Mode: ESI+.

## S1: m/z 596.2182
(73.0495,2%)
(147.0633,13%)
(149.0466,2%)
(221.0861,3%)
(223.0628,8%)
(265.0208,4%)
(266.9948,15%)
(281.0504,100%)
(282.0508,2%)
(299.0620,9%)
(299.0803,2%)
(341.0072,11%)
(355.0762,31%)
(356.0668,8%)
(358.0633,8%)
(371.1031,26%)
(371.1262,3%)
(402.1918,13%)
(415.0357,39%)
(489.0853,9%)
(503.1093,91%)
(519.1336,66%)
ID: Reads as siloxane background ion. (p = 0.95). tR 5.1 min.

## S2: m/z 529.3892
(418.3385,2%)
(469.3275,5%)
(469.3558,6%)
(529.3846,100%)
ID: Ion formula probably C31H54NaO5+. This ion alone may not settle the call. tR 5.2 min.

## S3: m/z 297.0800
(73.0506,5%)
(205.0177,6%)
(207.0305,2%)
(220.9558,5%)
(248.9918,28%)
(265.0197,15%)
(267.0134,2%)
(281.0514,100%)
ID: Reads as siloxane background ion. (p = 0.95). tR 5.2 min.

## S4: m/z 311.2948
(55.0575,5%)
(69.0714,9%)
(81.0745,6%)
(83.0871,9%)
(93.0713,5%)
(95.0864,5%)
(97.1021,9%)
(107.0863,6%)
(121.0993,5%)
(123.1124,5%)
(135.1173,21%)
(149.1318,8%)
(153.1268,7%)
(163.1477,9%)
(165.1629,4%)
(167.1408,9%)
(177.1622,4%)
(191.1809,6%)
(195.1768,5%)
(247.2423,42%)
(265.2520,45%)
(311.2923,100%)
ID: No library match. Formula candidates: C20H39O2+ (56% of fragment height). The first would be C20H38O2 as [M+H]+. Assuming C20H39O2+: fragments: 265.2520 C18H33O+, 247.2423 C18H31+, 163.1477 C12H19+, 153.1268 C10H17O+, 149.1318 C11H17+, 135.1173 C10H15+, 107.0863 C8H11+, 97.1021 C7H13+, 95.0864 C7H11+. Losses from the precursor: C2H6O to 265.2520. tR 5.2 min.

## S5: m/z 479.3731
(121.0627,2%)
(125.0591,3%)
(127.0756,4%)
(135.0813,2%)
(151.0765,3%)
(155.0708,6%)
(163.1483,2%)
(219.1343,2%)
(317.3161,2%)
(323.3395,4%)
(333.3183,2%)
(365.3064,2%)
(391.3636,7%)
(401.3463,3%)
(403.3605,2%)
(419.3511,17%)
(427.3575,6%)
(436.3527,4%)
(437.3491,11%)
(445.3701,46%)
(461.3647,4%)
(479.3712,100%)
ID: Ion formula probably C29H51O5+. tR 5.2 min.

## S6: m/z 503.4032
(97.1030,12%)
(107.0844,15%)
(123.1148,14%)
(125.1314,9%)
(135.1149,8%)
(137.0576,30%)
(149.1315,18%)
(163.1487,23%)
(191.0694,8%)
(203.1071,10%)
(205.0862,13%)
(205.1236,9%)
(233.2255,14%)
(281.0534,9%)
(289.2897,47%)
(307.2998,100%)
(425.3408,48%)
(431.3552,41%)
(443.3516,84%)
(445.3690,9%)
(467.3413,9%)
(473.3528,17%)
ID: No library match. No formula scored well. Fragments with one fitting formula: 163.1487 C12H19+. tR 5.2 min.

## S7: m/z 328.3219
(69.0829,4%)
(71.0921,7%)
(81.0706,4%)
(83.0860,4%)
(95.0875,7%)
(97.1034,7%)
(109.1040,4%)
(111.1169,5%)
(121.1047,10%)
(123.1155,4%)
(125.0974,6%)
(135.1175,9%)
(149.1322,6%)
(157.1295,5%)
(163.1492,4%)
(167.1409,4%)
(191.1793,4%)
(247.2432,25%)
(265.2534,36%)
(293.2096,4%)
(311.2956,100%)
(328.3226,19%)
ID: Probably FA 18:1 ethyl ester, C20H38O2, as [M+NH4]+. (p = 0.71). tR 5.2 min.
Peak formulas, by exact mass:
  111.1169 C8H15+
  135.1175 C10H15+ (C10H27NO2 lost)
  149.1322 C11H17+ (C9H25NO2 lost)
  247.2432 C18H31+ (C2H11NO2 lost)
  265.2534 C18H33O+ (C2H9NO lost)
  311.2956 C20H39O2+ (NH3 lost)
  328.3226 C20H42NO2+ (precursor)

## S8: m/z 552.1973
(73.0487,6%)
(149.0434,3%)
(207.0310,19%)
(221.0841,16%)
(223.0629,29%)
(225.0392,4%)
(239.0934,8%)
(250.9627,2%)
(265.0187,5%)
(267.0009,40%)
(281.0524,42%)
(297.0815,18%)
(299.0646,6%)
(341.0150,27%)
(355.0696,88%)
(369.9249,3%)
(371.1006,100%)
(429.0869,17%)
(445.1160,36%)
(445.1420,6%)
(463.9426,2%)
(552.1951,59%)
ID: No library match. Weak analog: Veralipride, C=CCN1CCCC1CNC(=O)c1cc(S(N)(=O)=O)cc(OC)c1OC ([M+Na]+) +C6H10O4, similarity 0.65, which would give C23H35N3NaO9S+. No formula scored well. tR 5.2 min.

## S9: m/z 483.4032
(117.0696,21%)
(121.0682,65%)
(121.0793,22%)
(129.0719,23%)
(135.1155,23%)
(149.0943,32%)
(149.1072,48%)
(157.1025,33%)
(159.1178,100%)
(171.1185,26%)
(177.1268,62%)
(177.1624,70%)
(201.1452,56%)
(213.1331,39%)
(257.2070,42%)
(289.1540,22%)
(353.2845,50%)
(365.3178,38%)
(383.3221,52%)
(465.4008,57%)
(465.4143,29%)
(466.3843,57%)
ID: Ion formula probably C29H55O5+. This ion alone may not settle the call. tR 5.5 min.

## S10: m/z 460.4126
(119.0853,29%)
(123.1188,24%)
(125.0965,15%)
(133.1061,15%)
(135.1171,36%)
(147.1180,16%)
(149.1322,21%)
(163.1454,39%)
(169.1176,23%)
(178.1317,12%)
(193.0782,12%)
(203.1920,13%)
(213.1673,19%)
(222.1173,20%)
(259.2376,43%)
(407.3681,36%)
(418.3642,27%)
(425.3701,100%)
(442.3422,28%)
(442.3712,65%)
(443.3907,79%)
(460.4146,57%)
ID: Ion formula probably C30H54NO2+. This ion alone may not settle the call. tR 5.5 min.

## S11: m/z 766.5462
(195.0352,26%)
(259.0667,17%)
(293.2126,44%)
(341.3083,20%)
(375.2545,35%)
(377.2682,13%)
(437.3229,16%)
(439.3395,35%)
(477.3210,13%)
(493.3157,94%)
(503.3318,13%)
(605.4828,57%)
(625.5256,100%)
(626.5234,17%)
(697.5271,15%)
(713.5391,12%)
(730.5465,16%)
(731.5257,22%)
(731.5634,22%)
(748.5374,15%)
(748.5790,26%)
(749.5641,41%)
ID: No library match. No formula scored well. Losses from the precursor: H2O to 748.5374, C2H8NO4P to 625.5256. tR 5.5 min.

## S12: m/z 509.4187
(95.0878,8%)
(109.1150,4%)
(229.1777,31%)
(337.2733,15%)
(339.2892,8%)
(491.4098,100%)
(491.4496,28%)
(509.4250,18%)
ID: Ion formula probably C31H57O5+. tR 5.7 min.
Peak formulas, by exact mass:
  337.2733 C21H37O3+ (C10H20O2 lost)
  339.2892 C21H39O3+ (C10H18O2 lost)
  491.4098 C31H55O4+ (H2O lost)
  509.4250 C31H57O5+ (precursor)

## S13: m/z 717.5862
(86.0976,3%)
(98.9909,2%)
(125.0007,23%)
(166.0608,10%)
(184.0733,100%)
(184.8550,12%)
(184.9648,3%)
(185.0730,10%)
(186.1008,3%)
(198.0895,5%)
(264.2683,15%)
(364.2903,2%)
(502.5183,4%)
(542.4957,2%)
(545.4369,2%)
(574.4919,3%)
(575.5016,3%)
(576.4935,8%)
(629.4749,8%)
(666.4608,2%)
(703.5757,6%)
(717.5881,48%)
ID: C40H82N2O6P+; most likely C40H81N2O6P as [M+H]+. No structure assigned. (p = 0.86). tR 5.7 min.
Peak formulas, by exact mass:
  125.0007 C2H6O4P+
  184.0733 C5H15NO4P+
  198.0895 C6H17NO4P+
  264.2683 C18H34N+
  703.5757 C39H80N2O6P+ (CH2 lost)
  717.5881 C40H82N2O6P+ (precursor)

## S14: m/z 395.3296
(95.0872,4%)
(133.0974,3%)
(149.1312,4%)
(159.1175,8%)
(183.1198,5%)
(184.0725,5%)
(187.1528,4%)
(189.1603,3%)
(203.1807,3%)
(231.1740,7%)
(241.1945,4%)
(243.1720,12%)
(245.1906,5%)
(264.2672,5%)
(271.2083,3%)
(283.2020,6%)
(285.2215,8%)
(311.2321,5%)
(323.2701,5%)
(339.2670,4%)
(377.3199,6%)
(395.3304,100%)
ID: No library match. Formula candidates: C23H43N2O3+ (48% of fragment height). Losses from the precursor: H2O to 377.3199, C4H8 to 339.2670. Fragments with one fitting formula: 159.1175 C12H15+, 133.0974 C5H13N2O2+. tR 5.7 min.

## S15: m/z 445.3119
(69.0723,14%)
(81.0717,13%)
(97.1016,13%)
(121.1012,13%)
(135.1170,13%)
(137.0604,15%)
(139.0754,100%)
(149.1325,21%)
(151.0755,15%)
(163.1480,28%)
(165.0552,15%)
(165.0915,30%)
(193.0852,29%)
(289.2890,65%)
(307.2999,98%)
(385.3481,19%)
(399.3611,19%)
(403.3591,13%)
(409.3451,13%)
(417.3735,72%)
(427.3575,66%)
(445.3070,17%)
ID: [M+H]+ of C31H40O2; best candidate, uncertain: Menaquinone-4, CC(C)=CCCC(C)=CCCC(C)=CCCC(C)=CCC1=C(C)C(=O)c2ccccc2C1=O. tR 5.8 min.

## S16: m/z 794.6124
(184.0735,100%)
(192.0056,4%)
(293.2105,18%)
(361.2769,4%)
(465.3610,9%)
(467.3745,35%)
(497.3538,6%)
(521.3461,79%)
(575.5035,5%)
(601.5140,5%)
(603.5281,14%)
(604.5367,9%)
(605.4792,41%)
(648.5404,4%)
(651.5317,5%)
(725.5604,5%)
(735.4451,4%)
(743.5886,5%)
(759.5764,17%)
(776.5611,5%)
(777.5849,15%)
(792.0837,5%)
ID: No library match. No formula scored well. Losses from the precursor: NH3 to 777.5849, H2O + NH3 to 759.5764. tR 5.8 min.

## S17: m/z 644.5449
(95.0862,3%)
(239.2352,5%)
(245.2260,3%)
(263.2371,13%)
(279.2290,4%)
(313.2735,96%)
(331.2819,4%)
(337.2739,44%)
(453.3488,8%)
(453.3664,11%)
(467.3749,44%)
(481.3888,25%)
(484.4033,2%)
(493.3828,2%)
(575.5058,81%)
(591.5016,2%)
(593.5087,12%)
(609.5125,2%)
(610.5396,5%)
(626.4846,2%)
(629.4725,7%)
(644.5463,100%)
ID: Ion formula probably C37H74NO7+. tR 5.9 min.

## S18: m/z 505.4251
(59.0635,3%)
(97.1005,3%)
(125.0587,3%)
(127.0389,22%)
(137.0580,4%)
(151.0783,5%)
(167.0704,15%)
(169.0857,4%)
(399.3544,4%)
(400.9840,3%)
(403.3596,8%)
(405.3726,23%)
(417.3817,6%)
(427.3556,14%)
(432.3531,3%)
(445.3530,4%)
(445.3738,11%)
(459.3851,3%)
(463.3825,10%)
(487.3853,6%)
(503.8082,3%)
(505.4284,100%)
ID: Ion formula probably C32H57O4+. (p = 0.53). tR 6.0 min.
Peak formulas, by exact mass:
  97.1005 C7H13+
  127.0389 C6H7O3+
  167.0704 C9H11O3+
  169.0857 C9H13O3+
  403.3596 C27H47O2+ (C5H10O2 lost)
  405.3726 C27H49O2+ (C5H8O2 lost)
  427.3556 C29H47O2+ (C3H10O2 lost)
  459.3851 C30H51O3+ (C2H6O lost)
  505.4284 C32H57O4+ (precursor)

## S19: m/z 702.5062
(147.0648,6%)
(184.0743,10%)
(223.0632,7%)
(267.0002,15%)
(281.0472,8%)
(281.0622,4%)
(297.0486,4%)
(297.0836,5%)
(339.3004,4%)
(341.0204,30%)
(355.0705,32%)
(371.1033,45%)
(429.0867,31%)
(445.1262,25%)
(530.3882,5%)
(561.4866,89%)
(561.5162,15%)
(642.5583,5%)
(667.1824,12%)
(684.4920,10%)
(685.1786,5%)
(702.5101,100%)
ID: Ion formula probably C38H73NO8P+. tR 6.0 min.

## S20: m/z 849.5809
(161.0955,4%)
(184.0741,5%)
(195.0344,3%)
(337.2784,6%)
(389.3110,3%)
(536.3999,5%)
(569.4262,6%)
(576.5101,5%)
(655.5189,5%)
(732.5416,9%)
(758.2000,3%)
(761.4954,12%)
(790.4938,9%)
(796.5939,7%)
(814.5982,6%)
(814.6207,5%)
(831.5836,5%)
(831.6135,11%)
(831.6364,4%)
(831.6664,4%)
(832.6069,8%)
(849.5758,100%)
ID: Ion formula probably C46H84NNaO9P+. The selected precursor is its M+1 isotope peak. tR 6.0 min.

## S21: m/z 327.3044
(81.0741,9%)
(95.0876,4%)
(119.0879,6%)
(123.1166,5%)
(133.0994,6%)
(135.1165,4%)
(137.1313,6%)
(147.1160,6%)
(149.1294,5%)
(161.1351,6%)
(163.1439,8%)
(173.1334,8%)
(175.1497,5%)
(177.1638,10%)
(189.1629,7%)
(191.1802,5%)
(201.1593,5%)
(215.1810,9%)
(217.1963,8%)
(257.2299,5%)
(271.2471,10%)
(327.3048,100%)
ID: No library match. No formula scored well. Fragments with one fitting formula: 173.1334 C13H17+, 135.1165 C10H15+, 123.1166 C9H15+. tR 6.0 min.

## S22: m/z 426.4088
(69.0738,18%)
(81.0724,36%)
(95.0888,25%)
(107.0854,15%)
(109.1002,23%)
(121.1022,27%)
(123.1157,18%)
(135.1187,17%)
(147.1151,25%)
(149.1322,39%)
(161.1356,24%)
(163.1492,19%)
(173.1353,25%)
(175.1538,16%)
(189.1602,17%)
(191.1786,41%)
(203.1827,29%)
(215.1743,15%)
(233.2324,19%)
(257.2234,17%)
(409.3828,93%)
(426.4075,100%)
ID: Ion formula C30H52N+; adduct and structure open. This scan alone may not settle the call. tR 6.0 min.

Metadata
Organism listed for the study: Homo sapiens/Rattus norvegicus
This injection: method: QTOF positive mode
Project: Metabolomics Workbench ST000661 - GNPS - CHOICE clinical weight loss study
